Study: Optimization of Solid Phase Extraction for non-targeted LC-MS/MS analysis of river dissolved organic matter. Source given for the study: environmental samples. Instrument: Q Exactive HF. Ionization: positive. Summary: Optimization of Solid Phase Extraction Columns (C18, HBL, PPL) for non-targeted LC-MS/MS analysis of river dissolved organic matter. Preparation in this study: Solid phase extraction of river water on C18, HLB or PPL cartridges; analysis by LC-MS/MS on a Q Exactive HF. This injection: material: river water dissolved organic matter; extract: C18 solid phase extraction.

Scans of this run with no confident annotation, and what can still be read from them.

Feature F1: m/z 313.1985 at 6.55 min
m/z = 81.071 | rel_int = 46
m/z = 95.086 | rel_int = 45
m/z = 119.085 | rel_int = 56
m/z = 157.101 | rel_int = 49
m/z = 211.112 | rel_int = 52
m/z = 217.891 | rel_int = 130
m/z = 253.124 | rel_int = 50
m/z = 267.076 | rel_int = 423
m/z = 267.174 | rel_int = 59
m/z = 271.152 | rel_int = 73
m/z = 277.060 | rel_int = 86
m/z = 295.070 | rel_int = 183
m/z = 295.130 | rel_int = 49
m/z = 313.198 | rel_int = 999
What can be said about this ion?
Ion formula C15H30NaO5+; adduct and structure open. This ion alone may not settle the call.

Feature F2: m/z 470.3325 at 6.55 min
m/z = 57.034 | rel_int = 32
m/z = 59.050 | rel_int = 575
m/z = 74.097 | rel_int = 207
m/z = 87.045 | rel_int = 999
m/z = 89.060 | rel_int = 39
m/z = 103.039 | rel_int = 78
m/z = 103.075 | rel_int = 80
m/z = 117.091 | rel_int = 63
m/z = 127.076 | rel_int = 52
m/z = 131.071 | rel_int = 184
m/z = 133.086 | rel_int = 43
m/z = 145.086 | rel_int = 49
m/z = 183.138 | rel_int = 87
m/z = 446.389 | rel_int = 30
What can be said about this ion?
Ion formula probably C22H48NO9+.
Fragment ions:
- 59.050 C3H7O+
- 87.045 C4H7O2+
- 103.039 C4H7O3+
- 103.075 C5H11O2+
- 117.091 C6H13O2+
- 127.076 C7H11O2+
- 131.071 C6H11O3+
- 133.086 C6H13O3+
- 145.086 C7H13O3+
- 183.138 C11H19O2+

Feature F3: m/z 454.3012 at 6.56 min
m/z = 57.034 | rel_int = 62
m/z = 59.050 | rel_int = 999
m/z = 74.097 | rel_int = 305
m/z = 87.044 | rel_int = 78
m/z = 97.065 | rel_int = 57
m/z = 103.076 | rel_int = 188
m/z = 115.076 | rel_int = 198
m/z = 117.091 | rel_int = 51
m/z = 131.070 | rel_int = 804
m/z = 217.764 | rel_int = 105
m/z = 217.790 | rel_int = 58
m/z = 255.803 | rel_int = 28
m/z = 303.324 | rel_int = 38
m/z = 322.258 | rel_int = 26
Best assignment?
Ion formula probably C21H44NO9+.
Fragment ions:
- 57.034 C3H5O+
- 59.050 C3H7O+
- 87.044 C4H7O2+
- 97.065 C6H9O+
- 103.076 C5H11O2+
- 115.076 C6H11O2+
- 117.091 C6H13O2+
- 131.070 C6H11O3+

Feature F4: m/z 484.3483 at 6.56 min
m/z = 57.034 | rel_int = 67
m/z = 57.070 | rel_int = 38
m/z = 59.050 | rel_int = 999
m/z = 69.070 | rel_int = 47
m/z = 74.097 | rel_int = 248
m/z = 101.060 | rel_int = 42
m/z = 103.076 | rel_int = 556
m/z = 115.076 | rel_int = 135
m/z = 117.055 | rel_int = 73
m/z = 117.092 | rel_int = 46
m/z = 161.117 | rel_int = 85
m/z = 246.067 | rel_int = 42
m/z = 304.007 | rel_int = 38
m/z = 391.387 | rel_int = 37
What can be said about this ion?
Ion formula probably C23H50NO9+.
Fragment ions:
- 57.034 C3H5O+
- 59.050 C3H7O+
- 69.070 C5H9+
- 101.060 C5H9O2+
- 103.076 C5H11O2+
- 115.076 C6H11O2+
- 117.055 C5H9O3+
- 117.092 C6H13O2+
- 161.117 C8H17O3+

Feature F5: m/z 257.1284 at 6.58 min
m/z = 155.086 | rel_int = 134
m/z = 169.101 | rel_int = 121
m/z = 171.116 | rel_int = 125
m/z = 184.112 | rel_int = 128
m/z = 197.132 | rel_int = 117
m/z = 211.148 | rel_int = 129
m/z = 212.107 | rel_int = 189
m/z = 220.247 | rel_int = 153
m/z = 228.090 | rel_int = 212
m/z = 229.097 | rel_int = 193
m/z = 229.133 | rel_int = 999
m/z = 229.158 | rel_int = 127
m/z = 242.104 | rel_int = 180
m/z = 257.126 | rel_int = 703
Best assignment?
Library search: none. No formula scored well. Losses from the precursor: CO to 229.133, C2H4 to 229.097, CH3NO to 212.107. Fragments with one fitting formula: 169.101 C13H13+, 155.086 C12H11+.

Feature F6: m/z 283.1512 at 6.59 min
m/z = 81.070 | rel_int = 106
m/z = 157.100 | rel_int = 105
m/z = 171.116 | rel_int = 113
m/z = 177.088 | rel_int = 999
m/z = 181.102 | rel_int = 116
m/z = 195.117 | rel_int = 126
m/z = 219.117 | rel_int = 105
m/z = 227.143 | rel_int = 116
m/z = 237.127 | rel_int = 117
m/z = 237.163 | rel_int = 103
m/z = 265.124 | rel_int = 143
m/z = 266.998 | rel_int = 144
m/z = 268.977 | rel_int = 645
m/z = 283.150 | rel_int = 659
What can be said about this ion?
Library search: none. No formula scored well. Fragments with one fitting formula: 81.070 C6H9+.

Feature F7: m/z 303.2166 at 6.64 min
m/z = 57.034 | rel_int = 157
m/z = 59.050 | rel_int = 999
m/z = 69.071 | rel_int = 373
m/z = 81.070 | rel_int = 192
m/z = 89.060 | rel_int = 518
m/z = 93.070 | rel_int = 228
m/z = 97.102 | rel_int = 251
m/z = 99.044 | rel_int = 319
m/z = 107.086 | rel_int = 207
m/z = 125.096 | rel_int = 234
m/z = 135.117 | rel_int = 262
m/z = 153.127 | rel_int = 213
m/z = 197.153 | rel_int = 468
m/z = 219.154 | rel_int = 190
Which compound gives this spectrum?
Ion formula probably C16H31O5+.
Fragment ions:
- 57.034 C3H5O+
- 59.050 C3H7O+
- 69.071 C5H9+
- 81.070 C6H9+
- 89.060 C4H9O2+
- 93.070 C7H9+
- 97.102 C7H13+
- 99.044 C5H7O2+
- 107.086 C8H11+
- 125.096 C8H13O+
- 135.117 C10H15+
- 153.127 C10H17O+
- 197.153 C12H21O2+
Possible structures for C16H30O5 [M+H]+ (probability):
- C=CCCCCCCCC(=O)OCCOCCOCCO (in silico) (0.10)
- something else (0.90)

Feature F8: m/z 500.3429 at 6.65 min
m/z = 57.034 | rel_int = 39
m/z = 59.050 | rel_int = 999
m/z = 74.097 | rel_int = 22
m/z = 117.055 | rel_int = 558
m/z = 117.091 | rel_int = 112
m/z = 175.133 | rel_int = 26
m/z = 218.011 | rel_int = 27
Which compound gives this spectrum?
Ion C23H50NO10+, likely [M+NH4]+ of C23H46O10; structure open.
Fragment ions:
- 59.050 C3H7O+
- 117.055 C5H9O3+
- 117.091 C6H13O2+
Possible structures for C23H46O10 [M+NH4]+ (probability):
- CC(O)COC(C)COC(C)COC(C)COC(C)COC(C)COC(C)COCC(=O)O (in silico) (0.14)
- CC(CO)OCC(C)OCC(C)OCC(C)OCC(C)OCC(C)OCC(C)OCC(=O)O (in silico) (0.04)
- something else (0.82)

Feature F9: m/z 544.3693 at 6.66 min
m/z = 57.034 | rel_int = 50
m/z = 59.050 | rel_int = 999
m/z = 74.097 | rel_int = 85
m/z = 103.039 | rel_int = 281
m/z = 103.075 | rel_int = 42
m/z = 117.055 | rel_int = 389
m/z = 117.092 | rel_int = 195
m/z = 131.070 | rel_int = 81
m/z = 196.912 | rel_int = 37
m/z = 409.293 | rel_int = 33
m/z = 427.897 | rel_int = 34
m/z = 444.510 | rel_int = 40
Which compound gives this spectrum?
Ion formula probably C25H54NO11+.
Fragment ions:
- 57.034 C3H5O+
- 59.050 C3H7O+
- 103.039 C4H7O3+
- 103.075 C5H11O2+
- 117.055 C5H9O3+
- 117.092 C6H13O2+
- 131.070 C6H11O3+

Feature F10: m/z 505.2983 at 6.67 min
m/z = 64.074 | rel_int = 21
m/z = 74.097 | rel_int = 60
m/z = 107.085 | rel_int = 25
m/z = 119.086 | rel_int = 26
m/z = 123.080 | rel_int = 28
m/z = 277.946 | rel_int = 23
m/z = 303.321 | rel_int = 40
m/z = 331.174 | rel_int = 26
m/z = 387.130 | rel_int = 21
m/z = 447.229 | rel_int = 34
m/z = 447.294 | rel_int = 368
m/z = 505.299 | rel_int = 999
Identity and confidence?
Ion C23H46NaO10+, likely [M+Na]+ of C23H46O10; structure open. A better scan would help confirm this.
Fragment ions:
- 107.085 C8H11+
- 119.086 C9H11+
- 123.080 C8H11O+
- 331.174 C14H28NaO7+
- 447.294 C21H44NaO8+
- 505.299 C23H46NaO10+ (precursor)
Possible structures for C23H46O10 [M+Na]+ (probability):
- CCCCCCCOCCOCCOCCOCCOCCOCCOCCOCC(=O)O (0.25)
- CCCCCCOCCOCCOCCOCCOCCOCCOCCOCCC(=O)O (0.23)
- something else (0.52)

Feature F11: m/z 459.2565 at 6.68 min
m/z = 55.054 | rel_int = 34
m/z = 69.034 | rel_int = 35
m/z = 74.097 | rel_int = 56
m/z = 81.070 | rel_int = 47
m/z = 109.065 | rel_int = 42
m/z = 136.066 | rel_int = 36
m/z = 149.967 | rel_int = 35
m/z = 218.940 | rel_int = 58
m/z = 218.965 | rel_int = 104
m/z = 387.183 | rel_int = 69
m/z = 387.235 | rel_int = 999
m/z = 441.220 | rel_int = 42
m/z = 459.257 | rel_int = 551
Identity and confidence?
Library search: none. Formula candidates: C27H39O4S+ (score 0.16, explains 47%); C21H40NaO9+ (score 0.14, explains 47%).

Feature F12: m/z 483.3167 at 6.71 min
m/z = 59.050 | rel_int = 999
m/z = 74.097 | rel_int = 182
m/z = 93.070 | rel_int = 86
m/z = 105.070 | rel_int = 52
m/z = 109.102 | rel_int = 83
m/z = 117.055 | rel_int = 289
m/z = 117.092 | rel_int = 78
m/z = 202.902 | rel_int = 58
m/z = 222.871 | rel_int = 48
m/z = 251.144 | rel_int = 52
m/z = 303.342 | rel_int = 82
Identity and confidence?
Ion formula probably C23H47O10+. This ion alone may not settle the call.
Fragment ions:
- 59.050 C3H7O+
- 93.070 C7H9+
- 105.070 C8H9+
- 109.102 C8H13+
- 117.055 C5H9O3+
- 117.092 C6H13O2+
- 251.144 C18H19O+

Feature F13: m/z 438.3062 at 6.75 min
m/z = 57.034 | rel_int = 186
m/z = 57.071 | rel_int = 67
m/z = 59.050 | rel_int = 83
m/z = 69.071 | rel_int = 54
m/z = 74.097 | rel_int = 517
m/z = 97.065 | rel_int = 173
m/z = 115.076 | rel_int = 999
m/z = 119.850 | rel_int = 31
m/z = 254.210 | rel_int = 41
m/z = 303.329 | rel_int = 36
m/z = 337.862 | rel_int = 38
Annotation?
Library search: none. No formula scored well. Fragments with one fitting formula: 115.076 C6H11O2+, 97.065 C6H9O+.

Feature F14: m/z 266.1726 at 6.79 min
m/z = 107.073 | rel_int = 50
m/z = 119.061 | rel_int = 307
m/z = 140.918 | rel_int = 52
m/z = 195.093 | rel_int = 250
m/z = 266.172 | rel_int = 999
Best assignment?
Ion formula C13H25NNaO3+; adduct and structure open. This ion alone may not settle the call.

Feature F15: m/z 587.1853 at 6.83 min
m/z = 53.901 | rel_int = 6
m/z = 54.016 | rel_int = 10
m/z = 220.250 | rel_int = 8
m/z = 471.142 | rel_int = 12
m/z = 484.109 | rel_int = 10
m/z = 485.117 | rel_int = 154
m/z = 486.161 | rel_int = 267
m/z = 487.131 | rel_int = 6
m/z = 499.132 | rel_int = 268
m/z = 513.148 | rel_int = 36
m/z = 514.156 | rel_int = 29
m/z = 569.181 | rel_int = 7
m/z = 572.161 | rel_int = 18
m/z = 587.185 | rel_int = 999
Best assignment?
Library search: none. Formula candidates: C40H27O5+ (score 0.49, explains 80%).

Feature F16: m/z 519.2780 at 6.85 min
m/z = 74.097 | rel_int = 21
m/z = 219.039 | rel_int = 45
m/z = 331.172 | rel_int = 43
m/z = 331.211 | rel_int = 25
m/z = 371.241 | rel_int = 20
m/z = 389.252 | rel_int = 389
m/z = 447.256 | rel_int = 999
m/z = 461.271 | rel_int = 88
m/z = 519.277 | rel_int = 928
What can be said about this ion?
Ion formula probably C23H44NaO11+.
Fragment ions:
- 389.252 C18H38NaO7+
- 447.256 C20H40NaO9+
- 461.271 C21H42NaO9+
- 519.277 C23H44NaO11+ (precursor)

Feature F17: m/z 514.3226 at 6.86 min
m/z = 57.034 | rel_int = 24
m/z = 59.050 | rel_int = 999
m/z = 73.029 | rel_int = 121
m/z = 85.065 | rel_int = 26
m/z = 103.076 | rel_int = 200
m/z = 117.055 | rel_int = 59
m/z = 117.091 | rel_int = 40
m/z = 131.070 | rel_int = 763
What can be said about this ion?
Ion C23H48NO11+, likely [M+NH4]+ of C23H44O11; structure open.
Fragment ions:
- 59.050 C3H7O+
- 73.029 C3H5O2+
- 103.076 C5H11O2+
- 117.055 C5H9O3+
- 117.091 C6H13O2+
- 131.070 C6H11O3+

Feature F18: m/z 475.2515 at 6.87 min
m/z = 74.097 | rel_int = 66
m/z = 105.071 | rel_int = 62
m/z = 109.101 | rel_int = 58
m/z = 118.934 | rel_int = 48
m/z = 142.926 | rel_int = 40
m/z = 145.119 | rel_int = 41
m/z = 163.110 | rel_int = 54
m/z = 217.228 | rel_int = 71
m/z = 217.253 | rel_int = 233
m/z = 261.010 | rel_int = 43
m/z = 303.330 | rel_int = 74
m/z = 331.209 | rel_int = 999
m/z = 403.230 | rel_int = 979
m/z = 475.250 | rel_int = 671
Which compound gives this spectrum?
Ion formula probably C21H40NaO10+.
Fragment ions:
- 105.071 C8H9+
- 109.101 C8H13+
- 163.110 C9H16NaO+
- 331.209 C15H32NaO6+
- 403.230 C18H36NaO8+
- 475.250 C21H40NaO10+ (precursor)

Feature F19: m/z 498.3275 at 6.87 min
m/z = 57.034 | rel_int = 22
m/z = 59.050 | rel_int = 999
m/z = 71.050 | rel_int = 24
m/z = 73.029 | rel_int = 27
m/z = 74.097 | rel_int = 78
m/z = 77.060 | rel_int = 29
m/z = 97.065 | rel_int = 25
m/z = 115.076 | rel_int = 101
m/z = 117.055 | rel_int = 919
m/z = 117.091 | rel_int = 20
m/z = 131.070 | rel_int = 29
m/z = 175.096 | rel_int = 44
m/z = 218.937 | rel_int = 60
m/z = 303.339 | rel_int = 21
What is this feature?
Ion formula probably C23H48NO10+.
Fragment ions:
- 59.050 C3H7O+
- 115.076 C6H11O2+
- 117.055 C5H9O3+
- 175.096 C8H15O4+

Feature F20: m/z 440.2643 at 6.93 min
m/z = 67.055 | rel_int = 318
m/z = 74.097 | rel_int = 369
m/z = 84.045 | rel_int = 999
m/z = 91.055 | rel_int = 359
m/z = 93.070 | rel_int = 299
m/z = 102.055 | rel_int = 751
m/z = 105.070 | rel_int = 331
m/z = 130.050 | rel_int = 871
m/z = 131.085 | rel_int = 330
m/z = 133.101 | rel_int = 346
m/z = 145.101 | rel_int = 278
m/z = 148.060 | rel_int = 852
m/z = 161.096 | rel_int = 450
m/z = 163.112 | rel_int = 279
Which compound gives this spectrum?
Ion C23H38NO7+, likely [M+H]+ of C23H37NO7; structure open. Likely class: Carboxylic acids and derivatives.
Fragment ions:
- 67.055 C5H7+
- 74.097 C4H12N+
- 84.045 C4H6NO+
- 91.055 C7H7+
- 93.070 C7H9+
- 102.055 C4H8NO2+
- 105.070 C8H9+
- 130.050 C5H8NO3+
- 131.085 C10H11+
- 133.101 C10H13+
- 145.101 C11H13+
- 148.060 C5H10NO4+
- 161.096 C11H13O+
- 163.112 C11H15O+

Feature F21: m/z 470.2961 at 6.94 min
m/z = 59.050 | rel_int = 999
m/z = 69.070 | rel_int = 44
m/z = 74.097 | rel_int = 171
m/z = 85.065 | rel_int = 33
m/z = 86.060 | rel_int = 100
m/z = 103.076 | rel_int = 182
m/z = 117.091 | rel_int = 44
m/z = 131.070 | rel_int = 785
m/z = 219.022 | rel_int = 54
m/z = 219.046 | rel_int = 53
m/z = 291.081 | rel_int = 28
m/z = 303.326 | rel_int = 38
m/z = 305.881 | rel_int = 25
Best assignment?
Ion C21H44NO10+, likely [M+NH4]+ of C21H40O10; structure open.
Fragment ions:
- 59.050 C3H7O+
- 69.070 C5H9+
- 103.076 C5H11O2+
- 117.091 C6H13O2+
- 131.070 C6H11O3+

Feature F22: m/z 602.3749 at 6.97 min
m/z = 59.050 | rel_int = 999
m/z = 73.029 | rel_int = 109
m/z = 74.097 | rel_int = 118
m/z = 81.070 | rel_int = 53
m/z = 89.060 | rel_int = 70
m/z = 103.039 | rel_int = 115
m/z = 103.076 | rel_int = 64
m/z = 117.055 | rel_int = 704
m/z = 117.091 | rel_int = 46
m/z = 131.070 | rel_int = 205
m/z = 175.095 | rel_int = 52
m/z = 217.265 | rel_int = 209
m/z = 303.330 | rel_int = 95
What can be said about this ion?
Tentatively COC(=O)CCOCCOCCOCCOCCOCCOCCOCCOCCOCCC(=O)OC(C)(C)C or a related isomer (C27H52O13, [M+NH4]+). Likely class: Carboxylic acids and derivatives.
Fragment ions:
- 59.050 C3H7O+
- 73.029 C3H5O2+
- 81.070 C6H9+
- 89.060 C4H9O2+
- 103.039 C4H7O3+
- 103.076 C5H11O2+
- 117.055 C5H9O3+
- 117.091 C6H13O2+
- 131.070 C6H11O3+
Possible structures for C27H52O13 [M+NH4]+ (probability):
- CC(C)(C)OC(=O)CCOCCOCCOCCOCCOCCOCCOCCOCCOCCOCC=O (0.16)
- COC(=O)CCOCCOCCOCCOCCOCCOCCOCCOCCOCCC(=O)OC(C)(C)C (0.08)
- CCOC(=O)COCCOCCOCCOCCOCCOCCOCCOCCOCCC(=O)OC(C)(C)C (in silico) (0.06)
- CCOC(=O)CCOCCOCCOCCOCCOCCOCCOCCOCCOCC(=O)OC(C)(C)C (0.06)
- something else (0.64)

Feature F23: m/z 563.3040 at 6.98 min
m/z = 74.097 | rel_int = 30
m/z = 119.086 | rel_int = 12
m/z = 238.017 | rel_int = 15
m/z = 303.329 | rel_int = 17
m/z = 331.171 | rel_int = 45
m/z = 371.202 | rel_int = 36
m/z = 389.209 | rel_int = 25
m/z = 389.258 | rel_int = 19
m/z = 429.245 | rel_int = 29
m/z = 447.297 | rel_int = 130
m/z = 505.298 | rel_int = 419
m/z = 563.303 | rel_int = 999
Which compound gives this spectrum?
Ion C25H48NaO12+, likely [M+Na]+ of C25H48O12; structure open. This ion alone may not settle the call.
Fragment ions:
- 447.297 C23H43O8+
- 505.298 C23H46NaO10+
- 563.303 C25H48NaO12+ (precursor)

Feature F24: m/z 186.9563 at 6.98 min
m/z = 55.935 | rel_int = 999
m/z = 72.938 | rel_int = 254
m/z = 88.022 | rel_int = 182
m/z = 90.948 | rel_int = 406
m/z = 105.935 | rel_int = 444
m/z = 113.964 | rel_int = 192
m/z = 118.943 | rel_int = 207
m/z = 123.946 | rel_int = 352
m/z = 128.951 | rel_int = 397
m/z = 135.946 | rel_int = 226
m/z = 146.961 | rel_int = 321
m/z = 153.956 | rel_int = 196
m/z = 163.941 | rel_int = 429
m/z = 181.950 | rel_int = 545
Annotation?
Reads as inorganic or metal-containing ion.

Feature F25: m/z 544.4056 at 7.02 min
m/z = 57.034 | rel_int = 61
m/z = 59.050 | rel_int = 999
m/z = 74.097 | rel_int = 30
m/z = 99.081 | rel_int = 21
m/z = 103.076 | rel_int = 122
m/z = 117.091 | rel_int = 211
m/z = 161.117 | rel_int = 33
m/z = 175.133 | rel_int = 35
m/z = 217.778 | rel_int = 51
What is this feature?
Ion C26H58NO10+, likely [M+NH4]+ of C26H54O10; structure open. Likely class: Organooxygen compounds.
Fragment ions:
- 57.034 C3H5O+
- 59.050 C3H7O+
- 103.076 C5H11O2+
- 117.091 C6H13O2+
Possible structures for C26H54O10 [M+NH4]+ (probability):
- CC(O)COC(C)COC(C)COC(C)COC(C)COC(C)COC(C)COC(C)COCCO (in silico) (0.13)
- CC(CO)OCC(C)OCC(C)OCC(C)OCC(C)OCC(C)OCC(C)OCC(C)OCCO (in silico) (0.07)
- something else (0.80)

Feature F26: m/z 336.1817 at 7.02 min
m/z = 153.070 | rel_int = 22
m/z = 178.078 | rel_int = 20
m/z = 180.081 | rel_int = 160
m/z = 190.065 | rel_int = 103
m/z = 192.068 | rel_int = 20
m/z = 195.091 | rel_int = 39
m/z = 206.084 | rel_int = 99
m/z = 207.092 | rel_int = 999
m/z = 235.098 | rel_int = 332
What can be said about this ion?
Likely N-[[4-[2-(2H-tetrazol-5-yl)phenyl]phenyl]methyl]pentanamide, CCCCC(=O)NCc1ccc(-c2ccccc2-c2nn[nH]n2)cc1 (C19H21N5O, [M+H]+). Likely class: Benzene and substituted derivatives.
Fragment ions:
- 180.081 C13H10N+
- 190.065 C14H8N+
- 207.092 C14H11N2+
- 235.098 C14H11N4+ (*Cc1ccc(-c2ccccc2-c2nn[nH]n2)cc1)
Possible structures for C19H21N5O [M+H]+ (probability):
- N-[[4-[2-(2H-tetrazol-5-yl)phenyl]phenyl]methyl]pentanamide, CCCCC(=O)NCc1ccc(-c2ccccc2-c2nn[nH]n2)cc1 (0.74)
- something else (0.26)

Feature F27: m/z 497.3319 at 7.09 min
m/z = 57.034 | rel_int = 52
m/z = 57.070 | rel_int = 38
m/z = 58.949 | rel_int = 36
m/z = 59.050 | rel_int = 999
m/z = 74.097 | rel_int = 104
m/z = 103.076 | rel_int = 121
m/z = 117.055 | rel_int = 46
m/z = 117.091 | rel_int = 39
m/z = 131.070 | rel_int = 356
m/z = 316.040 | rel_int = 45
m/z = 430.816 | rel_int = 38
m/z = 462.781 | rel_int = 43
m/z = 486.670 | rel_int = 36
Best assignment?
Ion C24H49O10+, likely [M+H]+ of C24H48O10; structure open.
Fragment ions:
- 57.034 C3H5O+
- 59.050 C3H7O+
- 103.076 C5H11O2+
- 117.055 C5H9O3+
- 131.070 C6H11O3+
Possible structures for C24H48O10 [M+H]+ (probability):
- CC(O)COC(C)COC(C)COC(C)COC(C)COC(C)COC(C)COC(C)C(=O)O (in silico) (0.18)
- CC(O)COC(C)COC(C)COC(C)C(=O)OC(C)COC(C)COC(C)COC(C)CO (0.05)
- CC(O)COC(C)COC(C)COC(C)COC(C)COC(C)COC(C)COCCC(=O)O (0.04)
- something else (0.73)

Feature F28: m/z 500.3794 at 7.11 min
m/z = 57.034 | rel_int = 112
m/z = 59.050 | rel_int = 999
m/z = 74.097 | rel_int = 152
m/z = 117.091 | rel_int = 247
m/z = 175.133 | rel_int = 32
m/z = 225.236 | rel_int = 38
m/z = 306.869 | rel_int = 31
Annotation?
[M+NH4]+ of C24H50O9; best candidate, uncertain: PPG (8), CC(O)COC(C)COC(C)COC(C)COC(C)COC(C)COC(C)COC(C)CO.
Fragment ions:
- 57.034 C3H5O+
- 59.050 C3H7O+
- 117.091 C6H13O2+
Possible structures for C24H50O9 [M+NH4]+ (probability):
- PPG (8), CC(O)COC(C)COC(C)COC(C)COC(C)COC(C)COC(C)COC(C)CO (0.63)
- CC(O)COC(C)COC(C)COC(C)COCC(C)OCC(C)OCC(C)OCC(C)O (0.08)
- something else (0.29)

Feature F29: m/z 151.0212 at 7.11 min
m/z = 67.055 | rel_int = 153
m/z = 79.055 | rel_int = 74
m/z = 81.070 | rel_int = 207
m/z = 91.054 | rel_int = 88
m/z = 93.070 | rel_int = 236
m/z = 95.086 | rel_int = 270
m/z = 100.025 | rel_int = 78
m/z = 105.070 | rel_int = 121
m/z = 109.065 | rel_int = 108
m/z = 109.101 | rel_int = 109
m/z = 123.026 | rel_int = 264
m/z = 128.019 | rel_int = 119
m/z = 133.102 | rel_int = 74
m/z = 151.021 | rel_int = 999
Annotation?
Ion formula probably C8H7OS+.
